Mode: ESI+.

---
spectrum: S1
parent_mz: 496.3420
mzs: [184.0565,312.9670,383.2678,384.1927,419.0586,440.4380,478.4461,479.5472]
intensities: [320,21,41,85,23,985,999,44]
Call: Best ion formula, uncertain: C24H51NO7P+. This scan alone may not settle the call. Much of the strong signal is not assigned to this ion. It comes off at 89.3 min. Energy setting: 35.

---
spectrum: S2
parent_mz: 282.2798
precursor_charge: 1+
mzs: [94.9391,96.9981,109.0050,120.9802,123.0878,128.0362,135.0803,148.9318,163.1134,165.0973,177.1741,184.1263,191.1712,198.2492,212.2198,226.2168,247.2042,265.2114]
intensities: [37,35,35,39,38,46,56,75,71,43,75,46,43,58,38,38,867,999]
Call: Best ion formula, uncertain: C18H36NO+. This scan alone may not settle the call. Much of the strong signal is not assigned to this ion. It comes off at 89.4 min. Energy setting: 35.

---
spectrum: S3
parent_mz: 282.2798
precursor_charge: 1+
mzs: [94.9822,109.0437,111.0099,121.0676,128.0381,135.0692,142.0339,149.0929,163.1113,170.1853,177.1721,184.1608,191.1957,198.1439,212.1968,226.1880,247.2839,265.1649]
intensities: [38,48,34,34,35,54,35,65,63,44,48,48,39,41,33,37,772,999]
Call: Best ion formula, uncertain: C18H36NO+. This scan alone may not settle the call. Much of the strong signal is not assigned to this ion. It comes off at 89.4 min. Energy setting: 35.

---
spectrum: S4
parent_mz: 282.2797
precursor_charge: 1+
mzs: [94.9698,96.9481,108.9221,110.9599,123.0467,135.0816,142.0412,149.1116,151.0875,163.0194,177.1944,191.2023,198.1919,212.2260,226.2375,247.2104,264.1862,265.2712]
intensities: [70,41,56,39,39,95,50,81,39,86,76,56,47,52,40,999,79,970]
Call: Best ion formula, uncertain: C18H36NO+. This scan alone may not settle the call. Much of the strong signal is not assigned to this ion. It comes off at 89.8 min. Energy setting: 35.

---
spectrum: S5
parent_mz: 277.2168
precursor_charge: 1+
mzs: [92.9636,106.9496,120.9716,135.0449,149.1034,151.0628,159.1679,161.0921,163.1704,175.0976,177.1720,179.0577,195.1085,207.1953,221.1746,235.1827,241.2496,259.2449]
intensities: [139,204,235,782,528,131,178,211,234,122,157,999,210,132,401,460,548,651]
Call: Not annotated. It comes off at 90.4 min. Energy setting: 35.

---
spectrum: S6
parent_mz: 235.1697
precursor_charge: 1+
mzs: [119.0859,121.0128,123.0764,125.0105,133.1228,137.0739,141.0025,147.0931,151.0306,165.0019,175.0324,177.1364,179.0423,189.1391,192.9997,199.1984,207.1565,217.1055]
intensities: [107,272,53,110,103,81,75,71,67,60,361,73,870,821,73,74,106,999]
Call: Best ion formula, uncertain: C15H23O2+. This scan alone may not settle the call. Much of the strong signal is not assigned to this ion. It comes off at 90.5 min. Energy setting: 35.

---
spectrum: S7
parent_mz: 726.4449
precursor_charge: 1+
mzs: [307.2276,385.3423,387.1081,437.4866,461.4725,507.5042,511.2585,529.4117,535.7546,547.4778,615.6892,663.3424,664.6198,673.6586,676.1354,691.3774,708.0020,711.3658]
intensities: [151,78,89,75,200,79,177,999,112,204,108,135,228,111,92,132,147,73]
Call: Ranked ion formulas (unconfirmed): C35H70NO10P2+ (47% of fragment height). It comes off at 90.6 min. Energy setting: 35.

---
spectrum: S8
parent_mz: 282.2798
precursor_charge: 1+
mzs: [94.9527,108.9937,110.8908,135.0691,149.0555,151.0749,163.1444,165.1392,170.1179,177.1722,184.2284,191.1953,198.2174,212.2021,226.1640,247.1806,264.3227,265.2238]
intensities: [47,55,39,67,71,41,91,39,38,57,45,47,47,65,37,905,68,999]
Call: Best ion formula, uncertain: C18H36NO+. This scan alone may not settle the call. Much of the strong signal is not assigned to this ion. It comes off at 90.7 min. Energy setting: 35.

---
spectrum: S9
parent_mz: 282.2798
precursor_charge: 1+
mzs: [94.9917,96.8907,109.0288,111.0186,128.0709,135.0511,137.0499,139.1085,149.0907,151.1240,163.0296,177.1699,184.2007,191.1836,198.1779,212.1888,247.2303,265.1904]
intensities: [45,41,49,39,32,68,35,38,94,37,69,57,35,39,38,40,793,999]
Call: Best ion formula, uncertain: C18H36NO+. This scan alone may not settle the call. Much of the strong signal is not assigned to this ion. It comes off at 90.7 min. Energy setting: 35.

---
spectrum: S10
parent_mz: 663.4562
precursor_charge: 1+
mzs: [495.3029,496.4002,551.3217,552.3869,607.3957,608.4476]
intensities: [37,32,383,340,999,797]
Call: Best ion formula, uncertain: C42H64O4P+. The call may need more than this one scan. It comes off at 91.0 min. Energy setting: 35.

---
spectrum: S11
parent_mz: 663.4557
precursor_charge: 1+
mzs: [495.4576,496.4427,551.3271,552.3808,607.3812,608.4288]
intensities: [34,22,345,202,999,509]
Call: Best ion formula, uncertain: C42H64O4P+. The call may need more than this one scan. Much of the strong signal is not assigned to this ion. It comes off at 94.2 min. Energy setting: 35.

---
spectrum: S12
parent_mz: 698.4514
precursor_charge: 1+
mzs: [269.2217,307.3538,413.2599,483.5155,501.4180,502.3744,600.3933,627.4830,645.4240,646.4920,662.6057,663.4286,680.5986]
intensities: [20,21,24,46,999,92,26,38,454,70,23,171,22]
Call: Ranked ion formulas (unconfirmed): C34H70NO9P2+ (66% of fragment height). The first would be C34H69NO9P2 as [M+H]+. Under C34H70NO9P2+: assigned ions: 645.4240 C31H67O9P2+, 483.5155 C32H67O2+. It comes off at 94.4 min. Energy setting: 35.

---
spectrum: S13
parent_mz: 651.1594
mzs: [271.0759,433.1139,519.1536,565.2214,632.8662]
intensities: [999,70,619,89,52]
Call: Ranked ion formulas (unconfirmed): C26H35O17S+ (75% of fragment height). The first would be C26H34O17S as [M+H]+. Under C26H35O17S+: main product ions: 433.1139 C21H21O10+, 271.0759 C19H11O2+. It comes off at 94.5 min. Energy setting: 35.

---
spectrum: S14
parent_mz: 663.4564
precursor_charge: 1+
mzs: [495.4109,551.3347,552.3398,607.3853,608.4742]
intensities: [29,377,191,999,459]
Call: Best ion formula, uncertain: C42H64O4P+. The call may need more than this one scan. It comes off at 95.0 min. Energy setting: 35.

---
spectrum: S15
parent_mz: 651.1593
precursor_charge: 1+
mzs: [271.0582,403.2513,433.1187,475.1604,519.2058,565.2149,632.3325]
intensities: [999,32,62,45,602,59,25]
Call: Ranked ion formulas (unconfirmed): C26H37O15P2+ (74% of fragment height). It comes off at 95.8 min. Energy setting: 35.

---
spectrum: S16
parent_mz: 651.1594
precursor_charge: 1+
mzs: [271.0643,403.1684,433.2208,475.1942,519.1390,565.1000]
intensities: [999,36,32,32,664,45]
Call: Ranked ion formulas (unconfirmed): C26H37O15P2+ (88% of fragment height). It comes off at 95.8 min. Energy setting: 35.

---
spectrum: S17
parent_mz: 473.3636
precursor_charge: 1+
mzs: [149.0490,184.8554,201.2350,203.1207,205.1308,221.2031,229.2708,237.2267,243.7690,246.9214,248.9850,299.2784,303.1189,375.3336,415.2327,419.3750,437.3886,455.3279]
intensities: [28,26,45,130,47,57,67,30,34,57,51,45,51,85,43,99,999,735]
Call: Best ion formula, uncertain: C30H49O4+. This scan alone may not settle the call. Much of the strong signal is not assigned to this ion. It comes off at 96.9 min. Energy setting: 35.

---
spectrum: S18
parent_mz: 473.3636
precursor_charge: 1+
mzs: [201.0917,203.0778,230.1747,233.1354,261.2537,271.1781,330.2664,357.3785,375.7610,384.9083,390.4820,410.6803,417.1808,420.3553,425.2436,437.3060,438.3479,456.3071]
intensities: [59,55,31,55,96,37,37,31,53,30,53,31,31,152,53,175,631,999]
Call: Best ion formula, uncertain: C30H49O4+. This scan alone may not settle the call. Much of the strong signal is not assigned to this ion. It comes off at 97.0 min. Energy setting: 35.

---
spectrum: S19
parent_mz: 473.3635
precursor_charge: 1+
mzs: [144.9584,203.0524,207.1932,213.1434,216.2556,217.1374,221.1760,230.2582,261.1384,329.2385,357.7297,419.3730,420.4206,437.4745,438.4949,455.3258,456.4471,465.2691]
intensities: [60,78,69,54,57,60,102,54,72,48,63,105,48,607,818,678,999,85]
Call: Best ion formula, uncertain: C30H49O4+. This scan alone may not settle the call. Much of the strong signal is not assigned to this ion. It comes off at 97.1 min. Energy setting: 35.

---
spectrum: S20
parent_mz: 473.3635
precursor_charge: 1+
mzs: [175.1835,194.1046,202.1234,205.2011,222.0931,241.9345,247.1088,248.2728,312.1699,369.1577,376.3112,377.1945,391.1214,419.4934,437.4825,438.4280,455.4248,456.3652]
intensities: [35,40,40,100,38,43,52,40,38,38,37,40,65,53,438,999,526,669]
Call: Best ion formula, uncertain: C30H49O4+. This scan alone may not settle the call. Much of the strong signal is not assigned to this ion. It comes off at 97.1 min. Energy setting: 35.

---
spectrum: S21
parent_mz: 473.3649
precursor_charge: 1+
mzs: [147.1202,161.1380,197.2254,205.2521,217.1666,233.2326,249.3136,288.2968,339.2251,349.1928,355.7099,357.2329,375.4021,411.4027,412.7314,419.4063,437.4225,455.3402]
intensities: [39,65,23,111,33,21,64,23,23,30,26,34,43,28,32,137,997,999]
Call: Best ion formula, uncertain: C30H49O4+. This scan alone may not settle the call. Much of the strong signal is not assigned to this ion. It comes off at 97.3 min. Energy setting: 35.

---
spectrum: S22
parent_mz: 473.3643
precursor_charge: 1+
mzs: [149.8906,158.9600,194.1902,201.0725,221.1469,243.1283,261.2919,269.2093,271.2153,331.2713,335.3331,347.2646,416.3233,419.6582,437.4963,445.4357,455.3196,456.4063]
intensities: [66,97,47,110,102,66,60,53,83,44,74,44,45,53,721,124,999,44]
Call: Best ion formula, uncertain: C30H49O4+. This scan alone may not settle the call. Much of the strong signal is not assigned to this ion. It comes off at 97.3 min. Energy setting: 35.

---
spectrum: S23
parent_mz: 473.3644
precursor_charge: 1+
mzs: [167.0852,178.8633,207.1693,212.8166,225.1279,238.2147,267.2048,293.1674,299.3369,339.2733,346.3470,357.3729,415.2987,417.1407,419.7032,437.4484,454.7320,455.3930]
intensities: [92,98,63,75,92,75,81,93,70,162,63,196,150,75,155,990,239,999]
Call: Best ion formula, uncertain: C30H49O4+. This scan alone may not settle the call. Much of the strong signal is not assigned to this ion. It comes off at 97.4 min. Energy setting: 35.

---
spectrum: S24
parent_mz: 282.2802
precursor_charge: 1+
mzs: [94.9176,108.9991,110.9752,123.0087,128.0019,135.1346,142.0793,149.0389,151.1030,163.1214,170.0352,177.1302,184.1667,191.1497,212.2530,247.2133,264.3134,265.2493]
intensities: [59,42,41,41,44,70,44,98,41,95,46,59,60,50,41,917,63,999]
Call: Best ion formula, uncertain: C18H36NO+. This scan alone may not settle the call. Much of the strong signal is not assigned to this ion. It comes off at 98.4 min. Energy setting: 35.

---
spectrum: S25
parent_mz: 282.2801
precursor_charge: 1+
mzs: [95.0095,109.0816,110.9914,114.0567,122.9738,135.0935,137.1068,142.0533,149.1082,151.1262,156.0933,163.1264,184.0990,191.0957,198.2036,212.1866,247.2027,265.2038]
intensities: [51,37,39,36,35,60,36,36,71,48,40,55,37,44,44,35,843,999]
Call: Best ion formula, uncertain: C18H36NO+. This scan alone may not settle the call. Much of the strong signal is not assigned to this ion. It comes off at 98.4 min. Energy setting: 35.

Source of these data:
Listed for the study as a whole: Petroselinum crispum, blank sample
MS platform: LTQ-FT (Thermo Fisher Scientific)
Run details: organism: Petroselinum crispum; cultivar: Paramount; treatment: cultivation shelf grown, 15N labeled; tissue: shoot
Dataset: LC-MS analysis of parsley
